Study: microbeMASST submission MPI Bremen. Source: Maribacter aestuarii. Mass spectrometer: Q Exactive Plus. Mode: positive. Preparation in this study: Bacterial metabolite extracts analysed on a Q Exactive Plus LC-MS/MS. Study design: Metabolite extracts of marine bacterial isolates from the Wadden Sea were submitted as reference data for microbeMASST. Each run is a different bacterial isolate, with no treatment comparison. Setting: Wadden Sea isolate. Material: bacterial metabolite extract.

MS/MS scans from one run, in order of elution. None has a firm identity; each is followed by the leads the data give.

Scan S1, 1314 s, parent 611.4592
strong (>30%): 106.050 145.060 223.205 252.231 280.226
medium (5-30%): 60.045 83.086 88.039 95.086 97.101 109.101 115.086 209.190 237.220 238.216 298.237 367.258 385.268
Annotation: Tentatively CCCCC=CCCCCCCCC(=O)OC(CCCCCCC)CCCCCCC(=O)NCC(=O)NC(CO)C(=O)O or a related isomer (C34H62N2O7, [M+H]+). Likely class: Carboxylic acids and derivatives. Estimated probability 0.52.
Structure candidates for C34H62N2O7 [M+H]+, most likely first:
- CCCCC=CCCCCCCCC(=O)OC(CCCCCCC)CCCCCCC(=O)NCC(=O)NC(CO)C(=O)O, p=35%
- something else, p=65%
Fragment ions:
- 385.268 C20H37N2O5+
- 367.258 C20H35N2O4+
- 298.237 C17H32NO3+
- 252.231 C16H30NO+
- 238.216 C15H28NO+
- 237.220 C16H29O+
- 223.205 C15H27O+
- 209.190 C14H25O+
- 145.060 C5H9N2O3+
- 115.086 C5H11N2O+
- 109.101 C8H13+
- 106.050 C3H8NO3+
- 97.101 C7H13+
- 95.086 C7H11+
- 88.039 C3H6NO2+
- 83.086 C6H11+
- 60.045 C2H6NO+

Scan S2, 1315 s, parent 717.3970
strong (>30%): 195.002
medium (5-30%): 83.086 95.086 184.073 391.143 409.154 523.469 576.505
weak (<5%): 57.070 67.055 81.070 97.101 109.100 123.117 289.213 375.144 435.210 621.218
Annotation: Low-mass fragments fit 95.086 C7H11+, 83.086 C6H11+.

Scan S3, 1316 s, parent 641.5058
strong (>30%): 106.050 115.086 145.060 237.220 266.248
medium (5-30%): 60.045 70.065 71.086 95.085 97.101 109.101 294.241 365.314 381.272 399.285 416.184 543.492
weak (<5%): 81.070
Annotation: Likely formula C36H68N2O7 ([M+H]+, ion C36H69N2O7+). Likely class: Carboxylic acids and derivatives. Estimated probability 0.95.
Structure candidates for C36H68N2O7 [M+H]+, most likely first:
- CC(C)CCCCCCCCCCCC(=O)OC(CCCCCCCCCCC(C)C)CC(=O)NCC(=O)NC(CO)C(=O)O, p=10%
- Topostin D (D640), CCCCCCCCCCCCCC(CC(=O)NCC(=O)NC(CO)C(=O)O)OC(=O)CCCCCCCCCCCC(C)C, p=8%
- something else, p=82%
Fragment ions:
- 399.285 C21H39N2O5+
- 266.248 C17H32NO+
- 237.220 C16H29O+
- 145.060 C5H9N2O3+
- 115.086 C5H11N2O+
- 109.101 C8H13+
- 106.050 C3H8NO3+
- 97.101 C7H13+
- 95.085 C7H11+
- 81.070 C6H9+
- 71.086 C5H11+
- 70.065 C4H8N+
- 60.045 C2H6NO+

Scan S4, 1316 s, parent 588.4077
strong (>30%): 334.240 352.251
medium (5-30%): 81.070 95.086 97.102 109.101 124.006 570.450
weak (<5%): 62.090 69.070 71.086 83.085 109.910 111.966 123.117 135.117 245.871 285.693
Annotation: Low-mass fragments fit 109.101 C8H13+, 97.102 C7H13+, 95.086 C7H11+, 81.070 C6H9+.

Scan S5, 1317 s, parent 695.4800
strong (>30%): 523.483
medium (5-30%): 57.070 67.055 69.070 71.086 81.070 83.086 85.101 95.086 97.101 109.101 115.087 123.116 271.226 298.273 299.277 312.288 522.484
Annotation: Low-mass fragments fit 115.087 C5H11N2O+, 109.101 C8H13+, 97.101 C7H13+, 95.086 C7H11+, 85.101 C6H13+, 83.086 C6H11+, 81.070 C6H9+, 71.086 C5H11+, 69.070 C5H9+, 67.055 C5H7+, 57.070 C4H9+.

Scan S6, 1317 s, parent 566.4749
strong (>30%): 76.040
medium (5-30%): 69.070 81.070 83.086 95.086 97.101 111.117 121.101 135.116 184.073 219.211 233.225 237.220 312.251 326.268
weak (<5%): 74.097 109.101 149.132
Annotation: Tentatively 2-[8-[(Z)-hexadec-9-enoyl]oxyhexadecanoylamino]acetic acid, CCCCCCC=CCCCCCCCC(=O)OC(CCCCCCCC)CCCCCCC(=O)NCC(=O)O or a related isomer (C34H63NO5, [M+H]+). Likely class: Carboxylic acids and derivatives. Estimated probability 0.52.
Structure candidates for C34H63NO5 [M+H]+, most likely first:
- 2-[8-[(Z)-hexadec-9-enoyl]oxyhexadecanoylamino]acetic acid, CCCCCCC=CCCCCCCCC(=O)OC(CCCCCCCC)CCCCCCC(=O)NCC(=O)O, p=19%
- CCCCCC=CCCCCCCCC(=O)OC(CCCCCCCC)CCCCCCCC(=O)NCC(=O)O, p=5%
- something else, p=76%
Fragment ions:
- 326.268 C19H36NO3+
- 237.220 C16H29O+
- 219.211 C16H27+
- 184.073 C9H12O4+•
- 149.132 C11H17+
- 135.116 C10H15+
- 121.101 C9H13+
- 111.117 C8H15+
- 109.101 C8H13+
- 97.101 C7H13+
- 95.086 C7H11+
- 83.086 C6H11+
- 81.070 C6H9+
- 76.040 C2H6NO2+
- 74.097 C4H12N+
- 69.070 C5H9+

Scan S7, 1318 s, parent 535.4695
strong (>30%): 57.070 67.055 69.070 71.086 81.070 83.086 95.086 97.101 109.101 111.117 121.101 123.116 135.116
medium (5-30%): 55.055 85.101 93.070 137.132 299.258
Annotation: Likely formula C34H64O5 ([M+H-H2O]+, ion C34H63O4+). Likely class: Glycerolipids. Estimated probability 0.81.
Fragment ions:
- 299.258 C18H35O3+
- 137.132 C10H17+
- 135.116 C10H15+
- 121.101 C9H13+
- 111.117 C8H15+
- 109.101 C8H13+
- 97.101 C7H13+
- 95.086 C7H11+
- 93.070 C7H9+
- 85.101 C6H13+
- 83.086 C6H11+
- 81.070 C6H9+
- 71.086 C5H11+
- 69.070 C5H9+
- 67.055 C5H7+
- 57.070 C4H9+
- 55.055 C4H7+

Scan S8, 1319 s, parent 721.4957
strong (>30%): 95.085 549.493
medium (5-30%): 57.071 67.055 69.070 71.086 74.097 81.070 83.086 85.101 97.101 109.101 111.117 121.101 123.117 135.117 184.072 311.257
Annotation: The ion is C38H74O10P+. Likely class: Glycerophospholipids. Estimated probability 0.95.
Fragment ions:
- 311.257 C19H35O3+
- 184.072 C9H12O4+•
- 135.117 C10H15+
- 121.101 C9H13+
- 111.117 C8H15+
- 109.101 C8H13+
- 97.101 C7H13+
- 95.085 C7H11+
- 85.101 C6H13+
- 83.086 C6H11+
- 81.070 C6H9+
- 71.086 C5H11+
- 69.070 C5H9+
- 67.055 C5H7+
- 57.071 C4H9+

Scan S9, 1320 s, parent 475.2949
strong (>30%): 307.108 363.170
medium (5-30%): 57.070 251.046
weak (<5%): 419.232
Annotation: [M+H]+ of C28H43O4P; best candidate, uncertain: bis(2,4-ditert-butylphenyl) hydrogen phosphate, CC(C)(C)c1ccc(OP(=O)(O)Oc2ccc(C(C)(C)C)cc2C(C)(C)C)c(C(C)(C)C)c1. Likely class: Organic phosphoric acids and derivatives. Estimated probability 0.59.
Structure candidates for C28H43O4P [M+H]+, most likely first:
- bis(2,4-ditert-butylphenyl) hydrogen phosphate, CC(C)(C)c1ccc(OP(=O)(O)Oc2ccc(C(C)(C)C)cc2C(C)(C)C)c(C(C)(C)C)c1, p=59%
- something else, p=41%
Fragment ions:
- 363.170 C20H28O4P+
- 307.108 C16H20O4P+
- 251.046 C12H12O4P+
- 57.070 C4H9+

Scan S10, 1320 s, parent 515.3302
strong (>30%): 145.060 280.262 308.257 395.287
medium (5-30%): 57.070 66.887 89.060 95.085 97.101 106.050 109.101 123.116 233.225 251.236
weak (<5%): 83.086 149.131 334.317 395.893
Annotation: Likely formula C26H46N2O8 ([M+H]+, ion C26H47N2O8+). Estimated probability 0.80.
Fragment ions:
- 308.257 C19H34NO2+
- 251.236 C17H31O+
- 233.225 C17H29+
- 145.060 C5H9N2O3+
- 109.101 C8H13+
- 106.050 C3H8NO3+
- 97.101 C7H13+
- 95.085 C7H11+
- 89.060 C4H9O2+
- 83.086 C6H11+
- 57.070 C4H9+

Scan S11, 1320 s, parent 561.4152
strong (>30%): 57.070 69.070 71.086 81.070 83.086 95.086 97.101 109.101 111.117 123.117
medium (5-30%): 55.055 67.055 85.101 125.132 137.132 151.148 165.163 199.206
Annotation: Best ion formula, uncertain: C31H61O6S+. This ion alone may not settle the call. Estimated probability 0.78.
Fragment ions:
- 199.206 C13H27O+
- 165.163 C12H21+
- 151.148 C11H19+
- 137.132 C10H17+
- 125.132 C9H17+
- 111.117 C8H15+
- 109.101 C8H13+
- 97.101 C7H13+
- 95.086 C7H11+
- 85.101 C6H13+
- 83.086 C6H11+
- 81.070 C6H9+
- 71.086 C5H11+
- 69.070 C5H9+
- 67.055 C5H7+
- 57.070 C4H9+
- 55.055 C4H7+

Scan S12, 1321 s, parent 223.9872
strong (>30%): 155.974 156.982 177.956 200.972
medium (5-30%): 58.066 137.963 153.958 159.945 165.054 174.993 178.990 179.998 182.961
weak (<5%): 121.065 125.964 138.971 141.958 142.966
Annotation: Reads as inorganic or metal-containing ion. Estimated probability 0.80.

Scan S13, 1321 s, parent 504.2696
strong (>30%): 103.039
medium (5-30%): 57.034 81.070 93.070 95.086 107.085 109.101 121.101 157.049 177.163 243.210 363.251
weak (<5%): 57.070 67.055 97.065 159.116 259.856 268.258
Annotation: Best ion formula, uncertain: C24H43NO8P+. Likely class: Glycerophospholipids. Estimated probability 0.81.
Fragment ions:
- 363.251 C22H35O4+
- 243.210 C18H27+
- 177.163 C13H21+
- 157.049 C7H9O4+
- 121.101 C9H13+
- 109.101 C8H13+
- 107.085 C8H11+
- 103.039 C4H7O3+
- 95.086 C7H11+
- 93.070 C7H9+
- 81.070 C6H9+
- 67.055 C5H7+
- 57.034 C3H5O+

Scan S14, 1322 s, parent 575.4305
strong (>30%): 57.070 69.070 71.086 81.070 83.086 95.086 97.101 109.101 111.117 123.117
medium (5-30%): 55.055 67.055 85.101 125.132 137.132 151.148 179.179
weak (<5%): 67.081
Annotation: Best ion formula, uncertain: C32H63O6S+. This ion alone may not settle the call. Estimated probability 0.77.
Fragment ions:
- 179.179 C13H23+
- 151.148 C11H19+
- 137.132 C10H17+
- 125.132 C9H17+
- 111.117 C8H15+
- 109.101 C8H13+
- 97.101 C7H13+
- 95.086 C7H11+
- 85.101 C6H13+
- 83.086 C6H11+
- 81.070 C6H9+
- 71.086 C5H11+
- 69.070 C5H9+
- 67.055 C5H7+
- 57.070 C4H9+
- 55.055 C4H7+

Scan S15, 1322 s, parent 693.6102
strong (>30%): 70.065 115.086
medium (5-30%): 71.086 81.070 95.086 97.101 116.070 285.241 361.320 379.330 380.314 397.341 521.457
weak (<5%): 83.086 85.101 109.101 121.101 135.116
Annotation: Likely formula C42H80N2O5 ([M+H]+, ion C42H81N2O5+). Likely class: Carboxylic acids and derivatives. Estimated probability 0.96.
Structure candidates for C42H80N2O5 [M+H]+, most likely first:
- CCCCCCCCCCCCCCCC(CC(=O)NC(CCCN)C(=O)O)OC(=O)CCCCCCCCCC1CC1CCCCCC, p=24%
- CCCCCCCCCC=CCCCCCCCC(=O)OC(CCCCCCCCC)CCCCCCCC(=O)NC(CCCN)C(=O)O, p=3%
- CCCCCCCCC=CCCCCCCCCC(=O)OC(CCCCCCCCCCCCCCC)CC(=O)NC(CCCN)C(=O)O (in silico), p=3%
- something else, p=70%
Fragment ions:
- 521.457 C33H61O4+
- 285.241 C17H33O3+
- 135.116 C10H15+
- 121.101 C9H13+
- 116.070 C5H10NO2+
- 115.086 C5H11N2O+
- 109.101 C8H13+
- 97.101 C7H13+
- 95.086 C7H11+
- 85.101 C6H13+
- 83.086 C6H11+
- 81.070 C6H9+
- 71.086 C5H11+
- 70.065 C4H8N+

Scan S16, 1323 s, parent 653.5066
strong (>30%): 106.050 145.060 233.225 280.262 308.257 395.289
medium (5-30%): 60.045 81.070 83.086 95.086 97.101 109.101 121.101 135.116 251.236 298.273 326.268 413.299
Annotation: Tentatively CCCCCC=CCCCCCCCC(=O)OC(CCCCCCCC)CCCCCCCC(=O)NCC(=O)NC(CO)C(=O)O or a related isomer (C37H68N2O7, [M+H]+). Likely class: Carboxylic acids and derivatives. Estimated probability 0.53.
Structure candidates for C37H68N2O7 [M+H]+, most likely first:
- CC(C)CCCCCCCC=CCCC(=O)OC(CCCCCCCCCCCC(C)C)CC(=O)NCC(=O)NC(CO)C(=O)O, p=30%
- CCCCCC=CCCCCCCCC(=O)OC(CCCCCCCC)CCCCCCCC(=O)NCC(=O)NC(CO)C(=O)O, p=8%
- something else, p=62%
Fragment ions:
- 413.299 C22H41N2O5+
- 395.289 C22H39N2O4+
- 326.268 C19H36NO3+
- 298.273 C18H36NO2+
- 251.236 C17H31O+
- 233.225 C17H29+
- 145.060 C5H9N2O3+
- 135.116 C10H15+
- 121.101 C9H13+
- 109.101 C8H13+
- 106.050 C3H8NO3+
- 97.101 C7H13+
- 95.086 C7H11+
- 83.086 C6H11+
- 81.070 C6H9+
- 60.045 C2H6NO+

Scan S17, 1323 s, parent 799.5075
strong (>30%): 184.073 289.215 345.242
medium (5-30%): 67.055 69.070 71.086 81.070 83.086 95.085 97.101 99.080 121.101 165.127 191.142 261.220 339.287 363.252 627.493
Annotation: Low-mass fragments fit 165.127 C11H17O+, 121.101 C9H13+, 99.080 C6H11O+, 95.085 C7H11+, 83.086 C6H11+, 81.070 C6H9+, 71.086 C5H11+, 69.070 C5H9+, 67.055 C5H7+.

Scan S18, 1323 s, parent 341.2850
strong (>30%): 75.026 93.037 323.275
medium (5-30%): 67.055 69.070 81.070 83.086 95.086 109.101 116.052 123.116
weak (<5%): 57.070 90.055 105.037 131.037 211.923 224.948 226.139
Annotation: Losses from the precursor: H2O to 323.275. Low-mass fragments fit 109.101 C8H13+, 95.086 C7H11+, 83.086 C6H11+, 81.070 C6H9+, 69.070 C5H9+, 67.055 C5H7+.

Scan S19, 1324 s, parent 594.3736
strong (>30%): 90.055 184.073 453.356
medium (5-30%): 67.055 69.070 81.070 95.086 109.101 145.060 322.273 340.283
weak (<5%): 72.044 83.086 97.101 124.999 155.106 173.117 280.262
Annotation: Best ion formula, uncertain: C29H57NO9P+. Estimated probability 0.65.
Fragment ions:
- 453.356 C27H49O5+
- 322.273 C20H36NO2+
- 184.073 C5H15NO4P+
- 173.117 C9H17O3+
- 155.106 C9H15O2+
- 109.101 C8H13+
- 97.101 C7H13+
- 95.086 C7H11+
- 90.055 C3H8NO2+
- 83.086 C6H11+
- 81.070 C6H9+
- 69.070 C5H9+
- 67.055 C5H7+

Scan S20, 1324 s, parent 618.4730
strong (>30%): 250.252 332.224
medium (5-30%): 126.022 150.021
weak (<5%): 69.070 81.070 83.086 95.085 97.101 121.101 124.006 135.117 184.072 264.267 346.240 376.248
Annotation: The ion is C34H68NO6S+.

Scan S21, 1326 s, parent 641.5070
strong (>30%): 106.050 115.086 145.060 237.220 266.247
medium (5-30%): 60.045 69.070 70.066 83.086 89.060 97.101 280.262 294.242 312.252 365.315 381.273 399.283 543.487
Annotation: Likely formula C36H68N2O7 ([M+H]+, ion C36H69N2O7+). Likely class: Carboxylic acids and derivatives. Estimated probability 0.96.
Structure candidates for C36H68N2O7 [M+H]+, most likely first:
- CC(C)CCCCCCCCCCCC(=O)OC(CCCCCCCCCCC(C)C)CC(=O)NCC(=O)NC(CO)C(=O)O, p=10%
- Topostin D (D640), CCCCCCCCCCCCCC(CC(=O)NCC(=O)NC(CO)C(=O)O)OC(=O)CCCCCCCCCCCC(C)C, p=8%
- something else, p=82%
Fragment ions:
- 543.487 C35H63N2O2+
- 381.273 C21H37N2O4+
- 365.315 C22H41N2O2+
- 312.252 C18H34NO3+
- 294.242 C18H32NO2+
- 266.247 C17H32NO+
- 237.220 C16H29O+
- 145.060 C5H9N2O3+
- 115.086 C5H11N2O+
- 106.050 C3H8NO3+
- 97.101 C7H13+
- 83.086 C6H11+
- 70.066 C4H8N+
- 69.070 C5H9+
- 60.045 C2H6NO+

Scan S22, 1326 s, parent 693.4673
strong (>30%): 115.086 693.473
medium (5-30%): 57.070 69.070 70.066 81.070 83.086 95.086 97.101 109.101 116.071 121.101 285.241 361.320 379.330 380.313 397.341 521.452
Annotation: Low-mass fragments fit 121.101 C9H13+, 116.071 C5H10NO2+, 115.086 C5H11N2O+, 109.101 C8H13+, 97.101 C7H13+, 95.086 C7H11+, 83.086 C6H11+, 81.070 C6H9+, 70.066 C4H8N+, 69.070 C5H9+, 57.070 C4H9+.

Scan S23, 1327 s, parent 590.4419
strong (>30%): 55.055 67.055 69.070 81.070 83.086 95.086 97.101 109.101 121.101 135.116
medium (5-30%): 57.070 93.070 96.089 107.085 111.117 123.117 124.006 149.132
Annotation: Likely formula C32H63NO6S ([M+H]+, ion C32H64NO6S+). Estimated probability 0.74.
Fragment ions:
- 149.132 C11H17+
- 135.116 C10H15+
- 124.006 C2H6NO3S+
- 121.101 C9H13+
- 111.117 C8H15+
- 109.101 C8H13+
- 107.085 C8H11+
- 97.101 C7H13+
- 95.086 C7H11+
- 93.070 C7H9+
- 83.086 C6H11+
- 81.070 C6H9+
- 69.070 C5H9+
- 67.055 C5H7+
- 57.070 C4H9+
- 55.055 C4H7+

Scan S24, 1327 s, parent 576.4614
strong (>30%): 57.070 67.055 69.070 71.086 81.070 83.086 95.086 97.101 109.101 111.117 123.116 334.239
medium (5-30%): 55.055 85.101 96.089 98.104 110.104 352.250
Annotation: Likely formula C32H65NO5S ([M+H]+, ion C32H66NO5S+). Likely class: Fatty Acyls. This scan alone may not settle the call. Estimated probability 0.91.
Fragment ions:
- 352.250 C17H38NO4S+
- 111.117 C8H15+
- 109.101 C8H13+
- 97.101 C7H13+
- 95.086 C7H11+
- 85.101 C6H13+
- 83.086 C6H11+
- 81.070 C6H9+
- 71.086 C5H11+
- 69.070 C5H9+
- 67.055 C5H7+
- 57.070 C4H9+
- 55.055 C4H7+

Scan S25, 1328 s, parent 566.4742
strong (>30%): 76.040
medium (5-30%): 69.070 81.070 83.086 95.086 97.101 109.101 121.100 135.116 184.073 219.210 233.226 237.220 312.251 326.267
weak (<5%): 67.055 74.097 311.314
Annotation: Tentatively CCCCCC=CCCCCCCCC(=O)OC(CCCCCCCC)CCCCCCCC(=O)NCC(=O)O or a related isomer (C34H63NO5, [M+H]+). Likely class: Carboxylic acids and derivatives. Estimated probability 0.51.
Structure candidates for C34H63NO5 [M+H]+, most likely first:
- CC(C)CCCCCCCC=CCCC(=O)OC(CCCCCCCCCCCC(C)C)CC(=O)NCC(=O)O, p=21%
- CCCCCC=CCCCCCCCC(=O)OC(CCCCCCCC)CCCCCCCC(=O)NCC(=O)O, p=7%
- 2-[8-[(Z)-hexadec-9-enoyl]oxyhexadecanoylamino]acetic acid, CCCCCCC=CCCCCCCCC(=O)OC(CCCCCCCC)CCCCCCC(=O)NCC(=O)O, p=3%
- something else, p=69%
Fragment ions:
- 233.226 C17H29+
- 219.210 C16H27+
- 184.073 C9H12O4+•
- 135.116 C10H15+
- 121.100 C9H13+
- 109.101 C8H13+
- 97.101 C7H13+
- 95.086 C7H11+
- 83.086 C6H11+
- 81.070 C6H9+
- 76.040 C2H6NO2+
- 74.097 C4H12N+
- 69.070 C5H9+
- 67.055 C5H7+
